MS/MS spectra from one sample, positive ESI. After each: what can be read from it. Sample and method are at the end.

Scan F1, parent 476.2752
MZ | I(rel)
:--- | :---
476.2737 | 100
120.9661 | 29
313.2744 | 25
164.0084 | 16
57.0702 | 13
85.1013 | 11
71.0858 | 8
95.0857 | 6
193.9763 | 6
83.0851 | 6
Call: Ion formula C21H44NNaO7P+; adduct and structure open. Likely class: Glycerophospholipids. It comes off at 7.5 min.
Peak assignments: 57.0702: C4H9+; 71.0858: C5H11+; 83.0851: C6H11+; 85.1013: C6H13+; 95.0857: C7H11+; 164.0084: C2H8NNaO4P+; 313.2744: C19H37O3+; 476.2737: precursor

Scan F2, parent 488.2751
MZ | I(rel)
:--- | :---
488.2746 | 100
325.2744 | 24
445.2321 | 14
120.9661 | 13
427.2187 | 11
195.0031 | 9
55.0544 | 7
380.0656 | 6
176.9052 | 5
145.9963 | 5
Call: [M+Na]+ of LPE 17:1, C22H44NO7P. It comes off at 7.5 min.

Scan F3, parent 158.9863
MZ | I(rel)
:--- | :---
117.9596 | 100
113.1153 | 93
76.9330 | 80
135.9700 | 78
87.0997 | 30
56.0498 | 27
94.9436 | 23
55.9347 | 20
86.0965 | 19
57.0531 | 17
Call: Reads as inorganic or metal-containing ion. This scan alone may not settle the call. It comes off at 7.5 min.

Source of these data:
Organism or sample type: Pseudomonas aeruginosa
Mass spectrometer: Q Exactive
Preparation in this study: Overnight LB cultures extracted with ethyl acetate then methanol, methanol, or ethanol; Q Exactive with Vanquish UHPLC, C18 column, positive mode, water/acetonitrile with 0.1% formic acid, data-dependent MS/MS.
Sample: medium: Lysogeny Broth (LB); material: culture; health: cystic fibrosis clinical isolate; strain: isolate VVP39; extract: methanol
Study: P aeruginosa specialized metabolome
Accession: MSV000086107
